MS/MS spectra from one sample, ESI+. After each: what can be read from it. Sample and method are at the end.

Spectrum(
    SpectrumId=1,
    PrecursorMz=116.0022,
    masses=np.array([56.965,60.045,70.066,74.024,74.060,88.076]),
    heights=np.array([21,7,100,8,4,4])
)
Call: No formula scored well. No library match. Eluted at 378 s.

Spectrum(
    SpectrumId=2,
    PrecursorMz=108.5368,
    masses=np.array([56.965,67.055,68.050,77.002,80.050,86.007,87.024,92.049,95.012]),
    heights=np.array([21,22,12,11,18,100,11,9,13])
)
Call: No formula scored well. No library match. Eluted at 378 s.

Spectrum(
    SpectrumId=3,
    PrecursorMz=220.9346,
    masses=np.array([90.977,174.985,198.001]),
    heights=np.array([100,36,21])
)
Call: Reads as inorganic or metal-containing ion. This scan alone may not settle the call. Confidence 0.78. Eluted at 379 s.

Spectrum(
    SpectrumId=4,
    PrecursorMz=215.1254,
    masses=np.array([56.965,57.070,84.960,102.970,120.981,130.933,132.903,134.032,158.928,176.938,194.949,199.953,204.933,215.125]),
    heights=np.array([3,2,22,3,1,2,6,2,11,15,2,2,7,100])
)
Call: Reads as inorganic or metal-containing ion. Confidence 0.80. Eluted at 379 s.

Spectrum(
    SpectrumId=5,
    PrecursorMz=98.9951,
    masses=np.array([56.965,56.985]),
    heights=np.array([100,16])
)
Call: Reads as inorganic or metal-containing ion. This scan alone may not settle the call. Confidence 0.78. Eluted at 380 s.

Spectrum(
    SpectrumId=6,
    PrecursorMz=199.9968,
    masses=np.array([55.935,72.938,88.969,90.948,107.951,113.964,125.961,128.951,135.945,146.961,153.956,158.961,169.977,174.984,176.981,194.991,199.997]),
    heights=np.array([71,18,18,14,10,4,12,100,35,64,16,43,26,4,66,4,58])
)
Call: Reads as inorganic or metal-containing ion. Confidence 0.80. Eluted at 382 s.

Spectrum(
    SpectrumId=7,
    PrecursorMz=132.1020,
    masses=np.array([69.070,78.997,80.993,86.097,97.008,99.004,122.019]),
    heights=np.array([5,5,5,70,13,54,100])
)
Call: Ion formula C6H14NO2+; adduct and structure open. Much of the strong signal is not assigned to this ion. Eluted at 383 s.

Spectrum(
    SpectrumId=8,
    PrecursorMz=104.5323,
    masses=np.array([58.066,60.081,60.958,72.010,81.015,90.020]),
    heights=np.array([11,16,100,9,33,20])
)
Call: No formula scored well. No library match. Eluted at 383 s.

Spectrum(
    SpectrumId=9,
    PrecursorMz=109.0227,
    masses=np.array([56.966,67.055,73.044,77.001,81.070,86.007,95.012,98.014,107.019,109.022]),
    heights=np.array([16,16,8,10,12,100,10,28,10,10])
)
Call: No formula scored well. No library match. Eluted at 384 s.

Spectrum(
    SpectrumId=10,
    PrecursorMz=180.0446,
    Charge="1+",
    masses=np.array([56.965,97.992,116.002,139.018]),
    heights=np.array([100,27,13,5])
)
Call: Reads as calcium adduct ion (CaC6H10N3O+). Confidence 0.90. Eluted at 384 s.

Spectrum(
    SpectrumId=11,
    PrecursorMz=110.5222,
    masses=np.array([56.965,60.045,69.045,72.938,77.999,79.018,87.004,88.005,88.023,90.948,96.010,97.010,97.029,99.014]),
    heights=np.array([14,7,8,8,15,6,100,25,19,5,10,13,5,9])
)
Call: No formula scored well. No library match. Eluted at 385 s.

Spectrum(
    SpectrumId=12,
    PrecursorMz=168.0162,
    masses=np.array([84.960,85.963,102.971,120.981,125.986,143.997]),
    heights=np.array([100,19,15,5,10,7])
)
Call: Reads as inorganic or metal-containing ion. Confidence 0.80. Eluted at 386 s.

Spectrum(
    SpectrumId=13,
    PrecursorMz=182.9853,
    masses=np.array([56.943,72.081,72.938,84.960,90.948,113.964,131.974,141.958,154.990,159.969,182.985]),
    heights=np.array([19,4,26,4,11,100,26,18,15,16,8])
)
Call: Reads as inorganic or metal-containing ion. Confidence 0.80. Eluted at 388 s.

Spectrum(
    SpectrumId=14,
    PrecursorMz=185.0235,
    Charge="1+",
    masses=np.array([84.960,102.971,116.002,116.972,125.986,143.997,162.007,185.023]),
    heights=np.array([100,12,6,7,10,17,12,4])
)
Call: Reads as calcium adduct ion (CaC5H9N2O3+). Confidence 0.93. Eluted at 388 s.

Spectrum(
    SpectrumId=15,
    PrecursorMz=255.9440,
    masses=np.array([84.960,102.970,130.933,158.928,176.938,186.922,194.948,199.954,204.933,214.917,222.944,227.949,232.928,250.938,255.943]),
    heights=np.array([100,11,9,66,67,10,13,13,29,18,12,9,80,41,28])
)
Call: Reads as inorganic or metal-containing ion. Confidence 0.80. Eluted at 388 s.

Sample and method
MS platform: Q Exactive Plus
Sample: state: OK; material: backyard soil; method: C18 reverse phase, positive mode, Q Exactive Plus; extract: methanol/dichloromethane/ethyl acetate/acetonitrile 1:1:1:1; setting: city: Midwest City
Project: Universtiy of Oklahoma USA soils 2019
